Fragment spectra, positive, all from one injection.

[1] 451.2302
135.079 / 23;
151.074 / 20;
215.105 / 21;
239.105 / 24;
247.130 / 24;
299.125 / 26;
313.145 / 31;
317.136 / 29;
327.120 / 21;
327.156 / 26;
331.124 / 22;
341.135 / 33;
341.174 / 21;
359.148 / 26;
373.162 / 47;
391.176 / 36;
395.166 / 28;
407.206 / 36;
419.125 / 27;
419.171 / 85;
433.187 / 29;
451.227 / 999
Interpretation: Neutral losses: C4H8 to 395.166. Formula: undetermined. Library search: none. RT 435 s.

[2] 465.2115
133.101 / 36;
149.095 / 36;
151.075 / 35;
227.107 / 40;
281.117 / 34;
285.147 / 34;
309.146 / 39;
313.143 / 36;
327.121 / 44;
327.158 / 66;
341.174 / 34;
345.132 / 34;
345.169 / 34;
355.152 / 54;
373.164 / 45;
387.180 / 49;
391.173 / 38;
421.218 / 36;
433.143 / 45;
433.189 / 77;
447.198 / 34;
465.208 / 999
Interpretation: Ion formula probably C24H33O9+. RT 452 s.
Fragment ions: m/z 133.101 C10H13+ | m/z 149.095 C10H13O+ | m/z 151.075 C9H11O2+ | m/z 285.147 C18H21O3+ | m/z 313.143 C19H21O4+ | m/z 327.158 C20H23O4+ | m/z 341.174 C21H25O4+ | m/z 345.132 C19H21O6+ | m/z 345.169 C20H25O5+ | m/z 355.152 C21H23O5+ | m/z 391.173 C21H27O7+ loss of C3H6O2 | m/z 465.208 precursor

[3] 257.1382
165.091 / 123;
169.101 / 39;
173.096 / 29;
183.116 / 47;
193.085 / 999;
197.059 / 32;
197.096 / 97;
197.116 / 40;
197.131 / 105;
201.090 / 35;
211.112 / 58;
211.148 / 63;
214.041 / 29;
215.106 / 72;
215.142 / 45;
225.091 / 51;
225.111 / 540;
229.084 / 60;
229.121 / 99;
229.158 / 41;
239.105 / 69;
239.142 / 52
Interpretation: Likely formula C13H20O5 ([M+H]+, ion C13H21O5+). RT 445 s.
Fragment ions: m/z 165.091 C10H13O2+ loss of C3H8O3 | m/z 193.085 C11H13O3+ loss of C2H8O2 | m/z 225.111 C12H17O4+ loss of CH4O

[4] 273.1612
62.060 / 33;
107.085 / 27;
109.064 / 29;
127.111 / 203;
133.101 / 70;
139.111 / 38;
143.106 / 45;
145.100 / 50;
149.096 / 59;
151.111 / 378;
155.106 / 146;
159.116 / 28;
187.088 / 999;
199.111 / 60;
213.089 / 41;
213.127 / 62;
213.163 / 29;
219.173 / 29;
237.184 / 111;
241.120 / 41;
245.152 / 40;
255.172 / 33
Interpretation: Neutral losses: HCl to 237.184. Fragments with one fitting formula: 155.106 C9H15O2+, 151.111 C10H15O+, 133.101 C10H13+, 127.111 C8H15O+. Tentative formulas, best first: C14H26O3P+ (64% of fragment height). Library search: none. RT 513 s.

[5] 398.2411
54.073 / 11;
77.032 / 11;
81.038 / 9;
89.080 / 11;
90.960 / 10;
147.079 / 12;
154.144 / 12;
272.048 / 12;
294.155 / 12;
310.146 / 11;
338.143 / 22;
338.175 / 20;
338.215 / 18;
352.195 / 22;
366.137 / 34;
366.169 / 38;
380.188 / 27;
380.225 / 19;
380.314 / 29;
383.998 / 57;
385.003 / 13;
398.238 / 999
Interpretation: Composition C21H33N3NaO3+; not identified further. Another ion of the same compound would help confirm this. RT 500 s.

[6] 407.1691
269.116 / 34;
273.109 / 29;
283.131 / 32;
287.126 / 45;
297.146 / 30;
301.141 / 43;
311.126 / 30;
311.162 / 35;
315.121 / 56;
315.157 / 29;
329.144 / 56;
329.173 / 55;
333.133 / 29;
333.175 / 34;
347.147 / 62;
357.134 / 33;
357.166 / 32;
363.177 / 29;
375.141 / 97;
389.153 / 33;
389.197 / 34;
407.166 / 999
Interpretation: Neutral losses: CH4O to 375.141, CO2 to 363.177, C2H4O2 to 347.147. Formula: undetermined. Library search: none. RT 419 s.

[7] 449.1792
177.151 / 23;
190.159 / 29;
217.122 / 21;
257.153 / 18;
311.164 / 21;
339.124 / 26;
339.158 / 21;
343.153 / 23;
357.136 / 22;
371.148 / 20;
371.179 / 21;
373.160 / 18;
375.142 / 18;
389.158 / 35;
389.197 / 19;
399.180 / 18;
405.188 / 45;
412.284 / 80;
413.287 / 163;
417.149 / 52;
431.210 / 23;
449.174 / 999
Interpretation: Neutral losses: CO2 to 405.188. Formula: undetermined. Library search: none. RT 432 s.

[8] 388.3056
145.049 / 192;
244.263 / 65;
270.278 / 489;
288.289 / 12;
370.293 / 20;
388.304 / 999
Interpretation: Ion formula probably C21H42NO5+. RT 482 s.
Fragment ions: m/z 145.049 C6H9O4+ | m/z 244.263 C15H34NO+ | m/z 270.278 C17H36NO+ | m/z 370.293 C21H40NO4+ loss of H2O | m/z 388.304 precursor

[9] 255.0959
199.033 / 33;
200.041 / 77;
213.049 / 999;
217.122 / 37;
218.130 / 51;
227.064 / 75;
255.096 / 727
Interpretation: Likely calcium adduct ion: CaC11H21NOS+. RT 423 s.

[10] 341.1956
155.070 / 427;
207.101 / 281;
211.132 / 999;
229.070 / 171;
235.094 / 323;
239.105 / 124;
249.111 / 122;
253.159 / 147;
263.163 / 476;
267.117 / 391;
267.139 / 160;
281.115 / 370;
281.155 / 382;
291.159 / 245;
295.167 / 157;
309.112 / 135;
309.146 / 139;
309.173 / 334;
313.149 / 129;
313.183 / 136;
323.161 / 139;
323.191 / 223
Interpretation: Composition C18H29O6+; not identified further. This scan alone may not settle the call. RT 492 s.

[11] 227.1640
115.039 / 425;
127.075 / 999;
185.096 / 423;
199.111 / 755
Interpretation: Ion formula probably C13H23O3+. RT 494 s.
Fragment ions: m/z 115.039 C5H7O3+ | m/z 127.075 C7H11O2+

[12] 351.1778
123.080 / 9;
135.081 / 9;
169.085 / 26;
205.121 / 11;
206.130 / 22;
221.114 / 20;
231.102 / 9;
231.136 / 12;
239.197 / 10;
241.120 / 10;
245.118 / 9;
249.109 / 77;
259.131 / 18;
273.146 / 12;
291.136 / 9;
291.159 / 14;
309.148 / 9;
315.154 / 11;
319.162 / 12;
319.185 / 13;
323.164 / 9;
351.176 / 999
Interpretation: Ion formula probably C17H28NaO6+. RT 513 s.
Fragment ions: m/z 123.080 C8H11O+ | m/z 135.081 C9H11O+ | m/z 169.085 C9H13O3+ | m/z 205.121 C13H17O2+ | m/z 206.130 C13H18O2+• | m/z 221.114 C11H18NaO3+ | m/z 231.136 C13H20NaO2+ | m/z 249.109 C12H18NaO4+ | m/z 291.159 C17H23O4+ loss of H5NaO2 | m/z 351.176 precursor

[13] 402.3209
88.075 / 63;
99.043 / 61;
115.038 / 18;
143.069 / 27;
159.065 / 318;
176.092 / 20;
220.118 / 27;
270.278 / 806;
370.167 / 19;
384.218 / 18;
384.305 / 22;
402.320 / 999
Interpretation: Ion formula probably C22H44NO5+. RT 503 s.
Fragment ions: m/z 88.075 C4H10NO+ | m/z 99.043 C5H7O2+ | m/z 159.065 C7H11O4+ | m/z 270.278 C17H36NO+ | m/z 402.320 precursor
Structure candidates for C22H43NO5 [M+H]+, most likely first: CCCCCCCCCCCCCN(CCO)CCOC(=O)CCCC(=O)O (in silico), p=10% | something else, p=90%

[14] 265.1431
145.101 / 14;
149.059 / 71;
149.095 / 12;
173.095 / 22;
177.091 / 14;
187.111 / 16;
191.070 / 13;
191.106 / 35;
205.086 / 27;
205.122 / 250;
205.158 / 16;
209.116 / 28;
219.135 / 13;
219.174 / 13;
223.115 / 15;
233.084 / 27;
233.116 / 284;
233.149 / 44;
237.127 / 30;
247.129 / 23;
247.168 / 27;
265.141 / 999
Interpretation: Neutral losses: CH4O to 233.116, C2H4O2 to 205.122. Tentative formulas, best first: C15H21O4+ (61% of fragment height). Assuming C15H21O4+: fragment formulas: 233.116 C14H17O3+, 209.116 C12H17O3+, 205.122 C13H17O2+, 205.086 C12H13O3+, 191.106 C12H15O2+, 191.070 C11H11O3+, 187.111 C13H15O+, 177.091 C11H13O2+, 173.095 C12H13O+, 149.095 C10H13O+, 149.059 C9H9O2+, 145.101 C11H13+. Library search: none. RT 512 s.

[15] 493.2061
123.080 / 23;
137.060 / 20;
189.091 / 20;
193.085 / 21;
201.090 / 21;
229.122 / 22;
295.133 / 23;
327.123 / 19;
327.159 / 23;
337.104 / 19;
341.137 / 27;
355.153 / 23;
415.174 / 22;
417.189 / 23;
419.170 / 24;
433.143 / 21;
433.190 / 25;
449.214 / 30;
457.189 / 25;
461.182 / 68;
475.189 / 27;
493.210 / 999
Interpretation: Neutral losses: CO2 to 449.214. Fragments with one fitting formula: 123.080 C8H11O+. Formula: undetermined. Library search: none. RT 432 s.

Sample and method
Source given for the study: environmental samples
Acquired on: LTQ Orbitrap Elite
Preparation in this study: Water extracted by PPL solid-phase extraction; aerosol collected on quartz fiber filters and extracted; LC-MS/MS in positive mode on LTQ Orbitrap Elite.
This injection: method: LC-MS/MS positive mode, LTQ Orbitrap Elite; setting: pier ocean water; latitude and longitude as deposited: 32.87 N, 117.26 W; extract: PPL solid-phase extraction; material: seawater or river water
Data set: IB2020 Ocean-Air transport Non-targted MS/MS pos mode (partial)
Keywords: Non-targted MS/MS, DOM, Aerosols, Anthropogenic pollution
